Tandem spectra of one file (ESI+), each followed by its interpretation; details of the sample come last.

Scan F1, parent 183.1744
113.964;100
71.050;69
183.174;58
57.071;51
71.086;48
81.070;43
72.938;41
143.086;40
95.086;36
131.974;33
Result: Ion C12H23O+, likely [M+H]+ of C12H22O; structure open. tR 8.2 min.

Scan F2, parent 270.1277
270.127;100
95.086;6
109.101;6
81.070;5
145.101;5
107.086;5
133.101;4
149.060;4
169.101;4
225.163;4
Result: Fragments with one fitting formula: 109.101 C8H13+, 107.086 C8H11+, 95.086 C7H11+, 81.070 C6H9+. Candidate ion formulas, none certain: C20H16N+ (score 0.71, explains 72%). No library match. tR 8.2 min.

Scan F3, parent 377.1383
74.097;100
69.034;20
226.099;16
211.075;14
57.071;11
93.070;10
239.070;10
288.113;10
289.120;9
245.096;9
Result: Fragments with one fitting formula: 93.070 C7H9+, 74.097 C4H12N+. No confident formula. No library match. tR 8.3 min.

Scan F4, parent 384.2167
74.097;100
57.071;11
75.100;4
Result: Candidate ion formulas, none certain: C23H30NO4+ (score 0.88, explains 70%). Top candidate: [M+H]+ of C23H29NO4. If C23H30NO4+: fragment formulas: 74.097 C4H12N+, 57.071 C4H9+. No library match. tR 8.3 min.

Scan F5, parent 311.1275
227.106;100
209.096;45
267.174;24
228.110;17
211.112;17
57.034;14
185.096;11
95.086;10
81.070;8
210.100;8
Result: Best ion formula, uncertain: C19H19O4+. tR 8.3 min.
Peak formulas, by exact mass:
- m/z 57.034 C3H5O+
- m/z 81.070 C6H9+
- m/z 95.086 C7H11+
- m/z 185.096 C13H13O+
- m/z 209.096 C15H13O+
- m/z 211.112 C15H15O+
- m/z 227.106 C15H15O2+

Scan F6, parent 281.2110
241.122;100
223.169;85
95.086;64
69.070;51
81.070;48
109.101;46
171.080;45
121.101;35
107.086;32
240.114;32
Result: Composition C17H29O3+; not identified further. tR 8.3 min.
Peak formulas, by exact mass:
- m/z 69.070 C5H9+
- m/z 81.070 C6H9+
- m/z 95.086 C7H11+
- m/z 107.086 C8H11+
- m/z 109.101 C8H13+
- m/z 223.169 C14H23O2+
Ranked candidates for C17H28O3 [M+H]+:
- 1,9-Caryolanediol 9-acetate, CC(=O)OC1CCC2(O)CC1(C)CCC1C2CC1(C)C 0.10
- CC(=O)OC1CCC(C)(O)C2C=C(C(C)C)CCC12C 0.08
- COC(=O)CC=C(C)CCC1C(C)=CCC(O)C1(C)C 0.06
- juvenile hormone II, CCC1(C)OC1CCC(C)=CCCC(C)=CC(=O)OC 0.06
- none of these 0.70

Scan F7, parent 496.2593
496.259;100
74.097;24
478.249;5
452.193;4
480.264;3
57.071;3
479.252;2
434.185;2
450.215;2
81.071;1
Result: Mass differences fit H2O to 478.249. Candidate ion formulas, none certain: C31H34N3O3+ (score 0.70, explains 59%). Top candidate: [M+H]+ of C31H33N3O3. If C31H34N3O3+: fragment formulas: 478.249 C31H32N3O2+, 81.071 C6H9+, 74.097 C4H12N+, 57.071 C4H9+. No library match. tR 8.3 min.

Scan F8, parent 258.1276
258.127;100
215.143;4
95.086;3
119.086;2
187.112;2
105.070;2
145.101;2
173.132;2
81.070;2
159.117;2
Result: Fragments with one fitting formula: 119.086 C9H11+, 105.070 C8H9+, 95.086 C7H11+, 81.070 C6H9+. No confident formula. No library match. tR 8.3 min.

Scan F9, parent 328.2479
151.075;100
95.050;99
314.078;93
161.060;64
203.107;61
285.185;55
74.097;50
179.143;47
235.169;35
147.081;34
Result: Best ion formula, uncertain: C18H34NO4+. tR 8.3 min.
Peak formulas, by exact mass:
- m/z 74.097 C4H12N+
- m/z 95.050 C6H7O+
- m/z 147.081 C10H11O+
- m/z 151.075 C9H11O2+
- m/z 161.060 C10H9O2+
- m/z 179.143 C12H19O+
- m/z 235.169 C15H23O2+

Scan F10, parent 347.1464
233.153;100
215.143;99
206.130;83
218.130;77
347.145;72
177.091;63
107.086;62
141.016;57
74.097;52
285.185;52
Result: Best ion formula, uncertain: C17H24NaO6+. tR 8.4 min.
Peak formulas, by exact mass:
- m/z 107.086 C8H11+
- m/z 141.016 C4H6NaO4+
- m/z 177.091 C11H13O2+
- m/z 206.130 C13H18O2+•
- m/z 215.143 C15H19O+
- m/z 218.130 C14H18O2+•
- m/z 233.153 C15H21O2+
- m/z 347.145 precursor

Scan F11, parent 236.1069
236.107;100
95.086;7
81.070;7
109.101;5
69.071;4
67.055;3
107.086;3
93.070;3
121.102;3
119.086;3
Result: Best ion formula, uncertain: C16H14NO+. tR 8.5 min.

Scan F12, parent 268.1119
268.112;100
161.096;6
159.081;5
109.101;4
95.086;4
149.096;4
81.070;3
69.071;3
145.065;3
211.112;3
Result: Fragments with one fitting formula: 161.096 C11H13O+, 149.096 C10H13O+, 109.101 C8H13+, 95.086 C7H11+, 81.070 C6H9+. No confident formula. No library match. tR 8.5 min.

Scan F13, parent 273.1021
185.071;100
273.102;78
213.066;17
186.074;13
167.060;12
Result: Tentatively phenyl(9H-pyrido[3,4-b]indol-1-yl)methanone, O=C(c1ccccc1)c1nccc2c1[nH]c1ccccc12 (C18H12N2O, [M+H]+). tR 8.5 min.
Peak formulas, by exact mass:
- m/z 167.060 C11H7N2+
- m/z 185.071 C11H9N2O+
- m/z 273.102 precursor
Ranked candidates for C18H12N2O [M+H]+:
- phenyl(9H-pyrido[3,4-b]indol-1-yl)methanone, O=C(c1ccccc1)c1nccc2c1[nH]c1ccccc12 0.67
- none of these 0.33

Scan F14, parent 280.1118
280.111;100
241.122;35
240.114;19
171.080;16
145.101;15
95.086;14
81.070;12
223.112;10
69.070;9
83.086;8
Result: Fragments with one fitting formula: 171.080 C12H11O+, 95.086 C7H11+, 83.086 C6H11+, 81.070 C6H9+, 69.070 C5H9+. No confident formula. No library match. tR 8.5 min.

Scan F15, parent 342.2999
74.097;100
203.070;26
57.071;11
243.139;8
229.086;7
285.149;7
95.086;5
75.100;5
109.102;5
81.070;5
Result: Ion C20H40NO3+, likely [M+H]+ of C20H39NO3; structure open. tR 8.5 min.
Peak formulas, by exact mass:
- m/z 57.071 C4H9+
- m/z 74.097 C4H12N+
- m/z 81.070 C6H9+
- m/z 95.086 C7H11+
- m/z 109.102 C8H13+
Ranked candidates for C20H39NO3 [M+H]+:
- 16-(butylamino)-16-oxohexadecanoic acid, CCCCNC(=O)CCCCCCCCCCCCCCC(=O)O 0.14
- CC(C)CNC(=O)CCCCCCCCCCCCCCC(=O)O (in silico) 0.05
- none of these 0.81

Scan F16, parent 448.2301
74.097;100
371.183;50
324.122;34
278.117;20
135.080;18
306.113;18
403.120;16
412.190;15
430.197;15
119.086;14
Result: Fragments with one fitting formula: 135.080 C9H11O+, 119.086 C9H11+, 74.097 C4H12N+. No confident formula. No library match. tR 8.6 min.

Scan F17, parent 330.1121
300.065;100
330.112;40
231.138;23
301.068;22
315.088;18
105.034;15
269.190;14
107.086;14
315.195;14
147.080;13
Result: Fragments with one fitting formula: 147.080 C10H11O+, 107.086 C8H11+. Candidate ion formulas, none certain: C21H16NO3+ (score 0.38, explains 47%). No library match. tR 8.6 min.

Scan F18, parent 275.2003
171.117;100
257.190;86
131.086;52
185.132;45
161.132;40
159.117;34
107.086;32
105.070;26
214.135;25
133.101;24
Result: Ion C18H27O2+, likely [M+H]+ of C18H26O2; structure open. tR 8.7 min.
Peak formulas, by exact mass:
- m/z 105.070 C8H9+
- m/z 107.086 C8H11+
- m/z 161.132 C12H17+
- m/z 171.117 C13H15+
- m/z 185.132 C14H17+
- m/z 214.135 C15H18O+•
- m/z 257.190 C18H25O+
Ranked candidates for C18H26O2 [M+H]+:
- CC(=O)C=CC=C(C)C=CC1=C(C)C(O)CCC1(C)C 0.07
- CC1(C)C(=O)CCC2(C)C3=CCCCC3(C=O)CCC12 0.06
- none of these 0.87

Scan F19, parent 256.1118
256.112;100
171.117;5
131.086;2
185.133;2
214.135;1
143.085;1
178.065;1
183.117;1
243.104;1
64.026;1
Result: Mass differences fit C6H6 to 178.065. No confident formula. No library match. tR 8.7 min.

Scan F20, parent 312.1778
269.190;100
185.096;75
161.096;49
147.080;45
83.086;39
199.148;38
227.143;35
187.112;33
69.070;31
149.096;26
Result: Best ion formula, uncertain: C12H22N7O3+. This spectrum alone may not be enough to confirm it. tR 8.7 min.
Peak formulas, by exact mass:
- m/z 69.070 C5H9+
- m/z 83.086 C6H11+
Ranked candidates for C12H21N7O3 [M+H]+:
- arginylhistidine, N=C(N)NCCCC(N)C(=O)NC(Cc1cnc[nH]1)C(=O)O 0.20
- histidylarginine, NC(N)=NCCCC(NC(=O)C(N)Cc1cnc[nH]1)C(=O)O 0.03
- none of these 0.77

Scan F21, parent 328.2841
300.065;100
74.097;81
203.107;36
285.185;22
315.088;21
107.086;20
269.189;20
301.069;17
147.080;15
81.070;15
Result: Best ion formula, uncertain: C19H38NO3+. Some main peaks are unassigned, so the spectrum may be mixed. tR 8.7 min.

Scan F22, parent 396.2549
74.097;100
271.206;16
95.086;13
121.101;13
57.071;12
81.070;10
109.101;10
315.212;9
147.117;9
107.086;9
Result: Fragments with one fitting formula: 109.101 C8H13+, 107.086 C8H11+, 95.086 C7H11+, 81.070 C6H9+, 74.097 C4H12N+. No confident formula. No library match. tR 8.7 min.

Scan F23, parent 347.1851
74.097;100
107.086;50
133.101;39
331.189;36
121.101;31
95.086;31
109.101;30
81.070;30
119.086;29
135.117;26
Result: Composition C20H27O5+; not identified further. tR 8.7 min.
Peak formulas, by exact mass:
- m/z 81.070 C6H9+
- m/z 95.086 C7H11+
- m/z 107.086 C8H11+
- m/z 109.101 C8H13+
- m/z 119.086 C9H11+
- m/z 135.117 C10H15+

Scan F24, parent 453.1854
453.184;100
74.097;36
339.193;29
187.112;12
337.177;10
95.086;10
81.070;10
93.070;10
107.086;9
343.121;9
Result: Fragments with one fitting formula: 107.086 C8H11+, 95.086 C7H11+, 93.070 C7H9+, 81.070 C6H9+, 74.097 C4H12N+. No confident formula. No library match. tR 8.8 min.

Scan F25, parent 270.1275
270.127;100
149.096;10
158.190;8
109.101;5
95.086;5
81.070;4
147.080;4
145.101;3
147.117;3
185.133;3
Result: Fragments with one fitting formula: 149.096 C10H13O+, 147.080 C10H11O+, 109.101 C8H13+, 95.086 C7H11+, 81.070 C6H9+. No confident formula. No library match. tR 8.8 min.

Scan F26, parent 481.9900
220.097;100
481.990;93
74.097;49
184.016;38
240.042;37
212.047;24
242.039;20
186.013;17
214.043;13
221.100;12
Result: Fragments with one fitting formula: 74.097 C4H12N+. No confident formula. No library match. tR 8.8 min.

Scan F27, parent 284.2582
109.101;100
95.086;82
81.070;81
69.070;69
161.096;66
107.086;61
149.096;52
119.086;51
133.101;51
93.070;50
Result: Best ion formula, uncertain: C17H34NO2+. tR 8.9 min.
Peak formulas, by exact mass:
- m/z 69.070 C5H9+
- m/z 81.070 C6H9+
- m/z 93.070 C7H9+
- m/z 95.086 C7H11+
- m/z 107.086 C8H11+
- m/z 109.101 C8H13+
- m/z 119.086 C9H11+
- m/z 149.096 C10H13O+

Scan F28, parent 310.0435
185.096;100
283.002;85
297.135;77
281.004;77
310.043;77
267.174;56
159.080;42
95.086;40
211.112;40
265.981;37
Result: Fragments with one fitting formula: 95.086 C7H11+. No confident formula. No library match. tR 8.9 min.

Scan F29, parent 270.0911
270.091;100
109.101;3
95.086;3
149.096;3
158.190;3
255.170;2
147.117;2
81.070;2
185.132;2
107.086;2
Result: Fragments with one fitting formula: 149.096 C10H13O+, 109.101 C8H13+, 107.086 C8H11+, 95.086 C7H11+, 81.070 C6H9+. No confident formula. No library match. tR 8.9 min.

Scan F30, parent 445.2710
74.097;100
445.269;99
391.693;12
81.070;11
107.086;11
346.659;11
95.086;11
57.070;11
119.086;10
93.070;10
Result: Fragments with one fitting formula: 119.086 C9H11+, 107.086 C8H11+, 95.086 C7H11+, 93.070 C7H9+, 81.070 C6H9+, 74.097 C4H12N+. No confident formula. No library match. tR 8.9 min.

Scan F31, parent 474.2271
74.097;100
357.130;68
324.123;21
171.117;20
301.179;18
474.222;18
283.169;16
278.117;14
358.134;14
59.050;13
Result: Fragments with one fitting formula: 171.117 C13H15+, 74.097 C4H12N+. No confident formula. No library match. tR 8.9 min.

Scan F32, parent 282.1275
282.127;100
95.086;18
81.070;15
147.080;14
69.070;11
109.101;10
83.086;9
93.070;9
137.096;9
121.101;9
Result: Fragments with one fitting formula: 147.080 C10H11O+, 137.096 C9H13O+, 109.101 C8H13+, 95.086 C7H11+, 93.070 C7H9+, 83.086 C6H11+, 81.070 C6H9+, 69.070 C5H9+. No confident formula. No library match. tR 8.9 min.

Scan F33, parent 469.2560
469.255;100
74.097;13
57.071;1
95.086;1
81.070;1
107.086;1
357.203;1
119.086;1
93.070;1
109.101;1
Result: Best ion formula, uncertain: C26H38NaO6+. tR 8.9 min.

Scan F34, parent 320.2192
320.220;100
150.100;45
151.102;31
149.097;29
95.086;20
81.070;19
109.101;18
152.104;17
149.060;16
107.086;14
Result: Fragments with one fitting formula: 109.101 C8H13+, 107.086 C8H11+, 95.086 C7H11+, 81.070 C6H9+. No confident formula. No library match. tR 9.0 min.

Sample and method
Source given for the study: environmental samples
Acquired on: Q Exactive HF
Preparation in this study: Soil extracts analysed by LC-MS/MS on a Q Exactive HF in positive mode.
Material: forest soil
Method: positive mode LC-MS/MS, Q Exactive HF
Setting: forest
Dataset: Tuebingen Forest Soil Meta-Metabolome
Repository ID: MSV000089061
